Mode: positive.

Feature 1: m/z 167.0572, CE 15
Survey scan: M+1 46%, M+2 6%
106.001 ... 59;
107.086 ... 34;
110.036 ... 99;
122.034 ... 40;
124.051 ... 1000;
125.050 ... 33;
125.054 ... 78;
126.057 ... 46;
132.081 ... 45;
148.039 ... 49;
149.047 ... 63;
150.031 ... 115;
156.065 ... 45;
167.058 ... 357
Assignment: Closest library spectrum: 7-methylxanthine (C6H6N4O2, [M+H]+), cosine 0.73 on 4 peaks; too weak to name it. Neutral losses: NH3 to 150.031, HNCO to 124.051. tR 97 s.

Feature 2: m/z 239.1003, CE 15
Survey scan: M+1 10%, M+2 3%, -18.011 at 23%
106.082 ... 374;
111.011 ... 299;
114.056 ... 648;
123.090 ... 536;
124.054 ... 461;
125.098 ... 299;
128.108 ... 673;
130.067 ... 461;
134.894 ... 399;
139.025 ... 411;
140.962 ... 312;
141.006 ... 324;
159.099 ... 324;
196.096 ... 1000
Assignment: Neutral losses: HNCO to 196.096. Small ions: 128.108 C7H14NO+, 114.056 C5H8NO2+. tR 98 s.

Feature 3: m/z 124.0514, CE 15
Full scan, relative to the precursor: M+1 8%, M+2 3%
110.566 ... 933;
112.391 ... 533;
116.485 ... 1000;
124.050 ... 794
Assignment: Tentative composition C5H6N3O+. Possibly formed in the source. Much of the strong signal is not assigned to this ion. tR 100 s.

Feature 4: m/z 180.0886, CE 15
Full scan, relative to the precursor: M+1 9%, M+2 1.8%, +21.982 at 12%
108.043 ... 94;
110.036 ... 461 <C4H4N3O+ (C3H6N2 lost)>;
122.059 ... 218;
124.052 ... 88 <C5H6N3O+ (C2H4N2 lost)>;
126.030 ... 286;
127.035 ... 72;
135.031 ... 490 <C5H3N4O+ (C2H7N lost)>;
137.085 ... 136;
152.009 ... 144;
155.057 ... 395;
162.079 ... 83 <C7H8N5+ (H2O lost)>;
163.061 ... 74 <C7H7N4O+ (NH3 lost)>;
165.063 ... 80;
180.089 ... 1000 <C7H10N5O+ (precursor)>
Assignment: Ion C7H10N5O+, likely [M+H]+ of C7H9N5O; structure open. Confidence 0.76. tR 103 s.
Structure candidates for C7H9N5O [M+H]+, most likely first: CN(C)c1nc2nc[nH]c2c(=O)[nH]1 18%; not listed 82%

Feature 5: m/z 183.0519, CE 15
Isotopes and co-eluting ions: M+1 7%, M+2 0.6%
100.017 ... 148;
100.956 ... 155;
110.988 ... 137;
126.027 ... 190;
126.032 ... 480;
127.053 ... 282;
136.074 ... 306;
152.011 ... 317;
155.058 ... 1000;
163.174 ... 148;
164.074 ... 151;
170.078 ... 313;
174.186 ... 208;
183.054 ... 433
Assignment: [M+H]+ of C6H6N4O3; best candidate, uncertain: 1-methyluric acid, Cn1c(=O)[nH]c2[nH]c(=O)[nH]c2c1=O. Much of the strong signal is not assigned to this ion. tR 103 s.

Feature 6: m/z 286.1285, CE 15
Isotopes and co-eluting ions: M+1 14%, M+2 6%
107.050 ... 184 <C7H7O+>;
111.046 ... 276 <C6H7O2+>;
125.024 ... 1000 <C6H5O3+>;
131.071 ... 173 <C6H11O3+>;
170.061 ... 207 <C11H8NO+>;
171.067 ... 160;
186.092 ... 774 <C12H12NO+>;
209.048 ... 218;
210.049 ... 153;
214.086 ... 846 <C13H12NO2+ (H8O4 lost)>;
215.092 ... 497 <C10H15O5+ (C3H5NO lost)>;
229.108 ... 218 <C11H17O5+ (C2H3NO lost)>;
229.114 ... 273;
230.112 ... 302
Assignment: Ion C13H20NO6+, likely [M+H]+ of C13H19NO6; structure open. A better scan would help confirm this. Confidence 0.75. tR 104 s.
Structure candidates for C13H19NO6 [M+H]+, most likely first: 5-hydroxymethyl-2-furoylcarnitine, C[N+](C)(C)CC(CC(=O)[O-])OC(=O)c1ccc(CO)o1 37%; not listed 63%

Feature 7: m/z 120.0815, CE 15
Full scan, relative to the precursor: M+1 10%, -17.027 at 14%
102.049 ... 70;
103.056 ... 1000 <C8H7+ (NH3 lost)>;
103.135 ... 77;
104.057 ... 109;
105.033 ... 61;
107.936 ... 50;
110.139 ... 51;
113.885 ... 57;
116.003 ... 102;
118.068 ... 109;
120.080 ... 182 <C8H10N+ (precursor)>
Assignment: Tentative composition C8H10N+. A better scan would help confirm this. Confidence 0.90. tR 107 s.

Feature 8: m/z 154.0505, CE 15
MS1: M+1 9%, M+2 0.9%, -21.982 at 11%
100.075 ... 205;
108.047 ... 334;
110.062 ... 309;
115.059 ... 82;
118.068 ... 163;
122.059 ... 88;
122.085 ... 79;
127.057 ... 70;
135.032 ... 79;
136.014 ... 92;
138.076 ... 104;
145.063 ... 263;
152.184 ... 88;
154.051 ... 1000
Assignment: Composition C7H8NO3+; not identified further. A better scan would help confirm this. tR 109 s.

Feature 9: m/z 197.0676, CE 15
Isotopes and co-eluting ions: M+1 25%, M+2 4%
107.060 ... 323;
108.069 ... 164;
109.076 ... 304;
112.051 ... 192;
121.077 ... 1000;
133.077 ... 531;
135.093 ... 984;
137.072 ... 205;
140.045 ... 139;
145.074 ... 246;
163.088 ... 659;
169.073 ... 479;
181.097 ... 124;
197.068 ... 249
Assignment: Neutral losses: CO to 169.073. Small ions: 109.076 C6H9N2+. tR 110 s.

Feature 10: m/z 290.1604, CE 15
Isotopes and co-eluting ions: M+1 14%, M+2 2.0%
101.061 ... 587 <C5H9O2+>;
111.044 ... 680 <C6H7O2+>;
116.070 ... 231 <C5H10NO2+>;
117.073 ... 106;
128.070 ... 108 <C6H10NO2+>;
129.056 ... 250 <C6H9O3+>;
144.103 ... 173 <C7H14NO2+>;
150.095 ... 108;
157.065 ... 106 <C11H9O+>;
187.096 ... 134 <C9H15O4+>;
213.078 ... 552;
214.078 ... 177;
230.111 ... 173;
290.159 ... 1000 <C13H24NO6+ (precursor)>
Assignment: Tentative composition C13H24NO6+. A better scan would help confirm this. Confidence 0.79. tR 112 s.

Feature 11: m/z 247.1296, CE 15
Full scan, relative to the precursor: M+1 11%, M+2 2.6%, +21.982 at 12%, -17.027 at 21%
119.037 ... 178;
122.953 ... 98;
131.049 ... 146 <C9H7O+>;
135.984 ... 90;
136.060 ... 168 <C4H10NO4+>;
136.064 ... 154;
137.046 ... 1000;
145.076 ... 146 <C9H9N2+>;
147.091 ... 88 <C9H11N2+>;
148.079 ... 96;
166.032 ... 90;
178.107 ... 111 <C7H16NO4+ (C3H3NO lost)>;
184.020 ... 102;
184.097 ... 303 <C9H14NO3+ (CH5NO2 lost)>
Assignment: Tentative composition C10H19N2O5+. A better scan would help confirm this. Confidence 0.64. tR 112 s.

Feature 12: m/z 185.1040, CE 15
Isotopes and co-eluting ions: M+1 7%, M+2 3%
120.086 ... 45;
124.078 ... 71;
127.061 ... 27;
128.106 ... 39;
129.103 ... 44 <C6H13N2O+ (CN2O lost)>;
139.054 ... 44;
148.071 ... 62;
155.053 ... 38;
160.070 ... 29;
166.087 ... 189;
170.027 ... 58;
170.080 ... 1000;
171.083 ... 85;
185.106 ... 35
Assignment: Composition C7H13N4O2+; not identified further. A better scan would help confirm this. Confidence 0.94. tR 113 s.

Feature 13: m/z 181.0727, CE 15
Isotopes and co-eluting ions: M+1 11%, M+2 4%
108.045 ... 213 <C6H6NO+ (CH3N3O lost)>;
108.056 ... 142 <C5H6N3+ (C2H3NO2 lost)>;
108.068 ... 229;
122.059 ... 133;
135.067 ... 125 <C6H7N4+ (CH2O2 lost)>;
135.073 ... 87;
137.071 ... 245;
138.065 ... 221 <C6H8N3O+ (HNCO lost)>;
163.062 ... 230 <C7H7N4O+ (H2O lost)>;
164.065 ... 83;
169.869 ... 96;
170.080 ... 1000;
171.805 ... 82;
181.073 ... 420 <C7H9N4O2+ (precursor)>
Assignment: Tentative composition C7H9N4O2+. Confidence 0.69. tR 116 s.

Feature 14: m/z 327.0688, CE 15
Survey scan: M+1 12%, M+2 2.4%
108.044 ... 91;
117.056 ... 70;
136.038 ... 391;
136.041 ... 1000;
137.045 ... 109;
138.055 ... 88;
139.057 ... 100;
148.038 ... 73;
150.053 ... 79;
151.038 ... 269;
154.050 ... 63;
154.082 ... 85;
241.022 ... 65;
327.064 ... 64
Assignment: Neutral losses: C6H8O6 to 151.038. tR 116 s.

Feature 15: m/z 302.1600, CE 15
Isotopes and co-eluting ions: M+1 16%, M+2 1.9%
101.061 ... 92 <C5H9O2+>;
113.060 ... 328 <C6H9O2+>;
125.025 ... 97 <C6H5O3+>;
129.056 ... 1000 <C6H9O3+>;
130.066 ... 245 <C9H8N+>;
141.019 ... 137 <C6H5O4+>;
162.114 ... 92;
198.079 ... 89;
215.073 ... 149;
219.037 ... 92;
224.084 ... 125;
225.079 ... 156;
229.085 ... 129;
302.161 ... 158 <C14H24NO6+ (precursor)>
Assignment: Tentative composition C14H24NO6+. A better scan would help confirm this. Confidence 0.80. tR 117 s.

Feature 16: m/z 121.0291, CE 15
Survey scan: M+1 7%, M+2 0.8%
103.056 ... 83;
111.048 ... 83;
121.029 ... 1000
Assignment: Composition C7H5O2+; not identified further. Possibly formed in the source. tR 118 s.

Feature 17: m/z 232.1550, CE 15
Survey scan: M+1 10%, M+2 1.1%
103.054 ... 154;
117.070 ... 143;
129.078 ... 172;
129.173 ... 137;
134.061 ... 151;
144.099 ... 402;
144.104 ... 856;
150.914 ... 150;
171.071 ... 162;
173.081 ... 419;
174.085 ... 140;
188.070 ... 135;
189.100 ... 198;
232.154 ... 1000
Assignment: Tentative composition C11H22NO4+. A better scan would help confirm this. tR 119 s.

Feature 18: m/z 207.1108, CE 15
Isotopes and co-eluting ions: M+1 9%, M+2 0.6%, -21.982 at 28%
104.050 ... 71 <C7H6N+>;
106.065 ... 82 <C7H8N+>;
121.076 ... 106 <C7H9N2+ (C4H6O2 lost)>;
132.045 ... 1000 <C8H6NO+ (C3H9NO lost)>;
133.048 ... 139;
135.091 ... 86 <C8H11N2+ (C3H4O2 lost)>;
145.075 ... 66 <C9H9N2+ (C2H6O2 lost)>;
147.045 ... 82 <C9H7O2+ (C2H8N2 lost)>;
147.091 ... 174 <C9H11N2+ (C2H4O2 lost)>;
149.106 ... 68 <C9H13N2+ (C2H2O2 lost)>;
160.038 ... 94;
160.042 ... 184;
178.048 ... 74;
207.109 ... 62
Assignment: Tentative composition C11H15N2O2+. This spectrum alone may not be enough to confirm it. Confidence 0.53. tR 120 s.

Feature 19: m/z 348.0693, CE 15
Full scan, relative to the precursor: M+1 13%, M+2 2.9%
104.050 ... 40;
115.054 ... 37;
118.040 ... 34;
119.061 ... 43;
130.066 ... 40 <C9H8N+>;
132.044 ... 320 <C8H6NO+>;
146.060 ... 83 <C9H8NO+>;
153.054 ... 34;
172.037 ... 490 <C8H7NNaO2+>;
173.040 ... 46;
174.056 ... 46 <C10H8NO2+>;
176.071 ... 1000 <C10H10NO2+>;
187.029 ... 39;
348.069 ... 180 <C14H15NNaO8+ (precursor)>
Assignment: Ion C14H15NNaO8+, likely [M+Na]+ of C14H15NO8; structure open. Likely class: Organooxygen compounds. A better scan would help confirm this. Confidence 0.72. tR 121 s.

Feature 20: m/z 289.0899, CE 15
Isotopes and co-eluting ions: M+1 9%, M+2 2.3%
101.024 ... 1000 <C4H5O3+>;
102.028 ... 62;
123.043 ... 50;
129.055 ... 333 <C6H9O3+>;
129.078 ... 64;
130.066 ... 50;
131.053 ... 89;
144.103 ... 311;
185.041 ... 58 <C6H10NaO5+>;
185.048 ... 52;
186.094 ... 59;
214.111 ... 53;
229.134 ... 51;
231.088 ... 80 <C10H15O6+ (H3NaO2 lost)>
Assignment: Tentative composition C10H18NaO8+. A better scan would help confirm this. Confidence 0.79. tR 125 s.

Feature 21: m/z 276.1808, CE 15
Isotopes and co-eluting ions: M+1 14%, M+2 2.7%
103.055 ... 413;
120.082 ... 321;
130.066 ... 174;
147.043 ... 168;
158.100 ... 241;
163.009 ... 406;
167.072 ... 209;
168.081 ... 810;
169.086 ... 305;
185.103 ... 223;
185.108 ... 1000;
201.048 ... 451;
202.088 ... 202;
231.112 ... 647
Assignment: Small ions: 130.066 C9H8N+, 120.082 C8H10N+. Possible markers: 130.066 (indole methylene), 120.082 (phenylalanine immonium). tR 127 s.

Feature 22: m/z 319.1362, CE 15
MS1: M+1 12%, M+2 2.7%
107.054 ... 52;
130.068 ... 48;
181.086 ... 59 <C10H13O3+>;
183.024 ... 68;
199.079 ... 51;
203.088 ... 49 <C7H16NaO5+>;
205.843 ... 49;
211.116 ... 60;
225.170 ... 48;
259.109 ... 61;
261.131 ... 466;
262.135 ... 58;
301.311 ... 72;
319.136 ... 1000 <C12H24NaO8+ (precursor)>
Assignment: Tentative composition C12H24NaO8+. Confidence 0.60. tR 129 s.

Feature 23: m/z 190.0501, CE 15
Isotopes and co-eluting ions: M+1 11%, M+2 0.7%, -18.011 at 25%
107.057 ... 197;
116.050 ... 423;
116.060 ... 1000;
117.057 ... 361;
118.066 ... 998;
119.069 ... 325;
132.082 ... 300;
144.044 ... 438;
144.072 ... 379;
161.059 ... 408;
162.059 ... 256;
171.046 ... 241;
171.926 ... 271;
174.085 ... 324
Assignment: Tentative composition C10H8NO3+. Much of the strong signal is not assigned to this ion. tR 130 s.

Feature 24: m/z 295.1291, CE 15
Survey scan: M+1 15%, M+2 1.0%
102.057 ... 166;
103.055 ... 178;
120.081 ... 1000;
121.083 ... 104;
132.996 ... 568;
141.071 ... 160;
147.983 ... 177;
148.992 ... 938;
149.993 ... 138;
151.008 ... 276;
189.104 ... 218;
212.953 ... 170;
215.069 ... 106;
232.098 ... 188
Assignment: Tentative composition C14H19N2O5+. Much of the strong signal is not assigned to this ion. tR 132 s.

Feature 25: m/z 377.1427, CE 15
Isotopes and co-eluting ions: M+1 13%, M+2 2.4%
118.065 ... 45 <C8H8N+>;
132.083 ... 38;
146.061 ... 44 <C9H8NO+>;
172.088 ... 153 <C10H10N3+>;
188.070 ... 93 <C11H10NO2+>;
198.067 ... 135 <C11H8N3O+>;
243.088 ... 357;
244.088 ... 34 <C16H10N3+>;
261.126 ... 27 <C14H17N2O3+>;
261.132 ... 84;
319.136 ... 615;
320.143 ... 32;
331.138 ... 39 <C16H19N4O4+ (CH2O2 lost)>;
377.143 ... 1000 <C17H21N4O6+ (precursor)>
Assignment: Composition C17H21N4O6+; not identified further. A better scan would help confirm this. Confidence 0.96. tR 137 s.

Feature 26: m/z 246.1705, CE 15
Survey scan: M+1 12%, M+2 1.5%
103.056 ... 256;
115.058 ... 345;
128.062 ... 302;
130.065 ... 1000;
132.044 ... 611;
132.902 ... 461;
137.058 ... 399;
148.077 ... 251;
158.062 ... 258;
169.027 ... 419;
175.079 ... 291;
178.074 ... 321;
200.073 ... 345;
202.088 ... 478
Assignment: Tentative composition C12H24NO4+. A better scan would help confirm this. Much of the strong signal is not assigned to this ion. tR 137 s.

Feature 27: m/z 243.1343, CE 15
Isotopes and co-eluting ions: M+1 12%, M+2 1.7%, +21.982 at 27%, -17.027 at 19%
102.055 ... 47 <C4H8NO2+>;
103.054 ... 50 <C8H7+>;
108.043 ... 74 <C6H6NO+>;
130.051 ... 1000 <C5H8NO3+>;
136.075 ... 305 <C8H10NO+>;
140.051 ... 73 <C10H6N+>;
147.078 ... 52 <C5H11N2O3+ (C6H8O lost)>;
152.108 ... 112 <C9H14NO+ (C2H5NO3 lost)>;
156.081 ... 73;
160.988 ... 47;
180.100 ... 57;
185.106 ... 69;
217.100 ... 56;
218.085 ... 56
Assignment: Ion C11H19N2O4+, likely [M+H]+ of C11H18N2O4; structure open. Likely class: Carboxylic acids and derivatives. A better scan would help confirm this. Confidence 0.88. tR 141 s.
Structure candidates for C11H18N2O4 [M+H]+, most likely first: C=CCCCC(=O)NC(CCC(N)=O)C(=O)O (in silico) 15%; not listed 85%

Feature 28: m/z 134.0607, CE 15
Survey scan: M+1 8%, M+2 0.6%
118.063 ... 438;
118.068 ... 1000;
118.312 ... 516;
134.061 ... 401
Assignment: Composition C8H8NO+; not identified further. A better scan would help confirm this. Much of the strong signal is not assigned to this ion. tR 142 s.

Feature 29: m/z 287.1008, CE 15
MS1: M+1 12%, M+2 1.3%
123.051 ... 56;
123.056 ... 108 <C6H7N2O+>;
124.038 ... 57 <C4H7NNaO2+>;
151.050 ... 237 <C7H7N2O2+>;
152.034 ... 134 <C7H6NO3+>;
159.118 ... 43 <C12H15+>;
169.060 ... 78;
174.023 ... 89;
242.077 ... 78 <C12H13NNaO3+ (CH3NO lost)>;
242.102 ... 65;
244.101 ... 56;
270.075 ... 457 <C13H13NNaO4+ (NH3 lost)>;
271.076 ... 58;
287.101 ... 1000 <C13H16N2NaO4+ (precursor)>
Assignment: Tentatively Phenylacetylglutamine, NC(=O)CCC(NC(=O)Cc1ccccc1)C(=O)O or a related isomer (C13H16N2O4, [M+Na]+). Likely class: Carboxylic acids and derivatives. Confidence 0.69. tR 145 s.
Structure candidates for C13H16N2O4 [M+Na]+, most likely first: Phenylacetylglutamine, NC(=O)CCC(NC(=O)Cc1ccccc1)C(=O)O 34%; not listed 66%

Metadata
Acquired on: Waters SYNAPT G2-S
